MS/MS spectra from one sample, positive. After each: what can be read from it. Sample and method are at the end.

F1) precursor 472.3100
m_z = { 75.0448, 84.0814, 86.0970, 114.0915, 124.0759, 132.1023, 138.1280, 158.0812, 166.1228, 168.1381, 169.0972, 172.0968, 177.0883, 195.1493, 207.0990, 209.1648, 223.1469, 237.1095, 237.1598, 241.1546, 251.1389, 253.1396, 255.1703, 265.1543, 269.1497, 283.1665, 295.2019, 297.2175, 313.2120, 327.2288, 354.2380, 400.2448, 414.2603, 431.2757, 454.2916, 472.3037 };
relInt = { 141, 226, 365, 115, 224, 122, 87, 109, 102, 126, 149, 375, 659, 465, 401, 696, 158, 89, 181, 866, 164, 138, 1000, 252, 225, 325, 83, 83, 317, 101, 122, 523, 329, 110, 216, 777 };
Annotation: By mass alone: 169.0972 C8H13N2O2+, 166.1228 C10H16NO+, 158.0812 C7H12NO3+, 138.1280 C9H16N+, 132.1023 C6H14NO2+, 124.0759 C7H10NO+, 114.0915 C6H12NO+, 86.0970 C5H12N+, 84.0814 C5H10N+, 75.0448 C3H7O2+. Commonly read as 86.0970 (leucine or isoleucine immonium), 84.0814 (lysine or pipecolate immonium), though other structures fit. tR 6.3 min.

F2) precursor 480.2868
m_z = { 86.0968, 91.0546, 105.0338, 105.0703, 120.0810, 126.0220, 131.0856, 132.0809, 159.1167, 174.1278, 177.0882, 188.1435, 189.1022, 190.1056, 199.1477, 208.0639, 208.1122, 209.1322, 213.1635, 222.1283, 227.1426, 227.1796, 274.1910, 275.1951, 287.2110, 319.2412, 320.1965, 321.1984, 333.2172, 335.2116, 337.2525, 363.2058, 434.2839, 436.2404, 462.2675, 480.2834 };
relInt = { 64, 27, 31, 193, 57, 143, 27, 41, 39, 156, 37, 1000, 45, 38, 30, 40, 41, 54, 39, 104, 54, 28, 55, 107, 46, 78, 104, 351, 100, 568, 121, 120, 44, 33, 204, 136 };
ion = ["C5H12N+", "", "", "C8H9+", "C8H10N+", "", "", "C9H10N+", "", "C12H16N+", "", "C13H18N+", "C11H13N2O+", "", "", "", "C15H14N+", "C16H17+", "", "C16H16N+", "C16H19O+", "", "C16H24N3O+", "", "C18H27N2O+", "C24H31+", "C17H26N3O3+", "", "C19H29N2O3+", "C22H27N2O+", "C24H33O+", "C23H27N2O2+", "", "", "", "precursor"]
Annotation: Best ion formula, uncertain: C28H38N3O4+. Confidence 0.78. tR 6.3 min.
Ranked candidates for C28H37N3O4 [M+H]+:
- derquantel, CN1C(=O)C23CC4C1(CN2CCC3(C)O)CC1(CNc2c1ccc1c2OC=CC(C)(C)O1)C4(C)C, p=0.12
- none of these, p=0.88

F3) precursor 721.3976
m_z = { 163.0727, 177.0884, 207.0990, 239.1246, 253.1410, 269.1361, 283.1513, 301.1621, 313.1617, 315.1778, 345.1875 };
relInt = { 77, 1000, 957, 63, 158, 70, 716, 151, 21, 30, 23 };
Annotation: No confident match or formula. tR 6.3 min.

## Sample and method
Instrument: Q Exactive
Run type: medium control
Extract: PPL SPE, not acidified
Medium: iron-free medium
Project: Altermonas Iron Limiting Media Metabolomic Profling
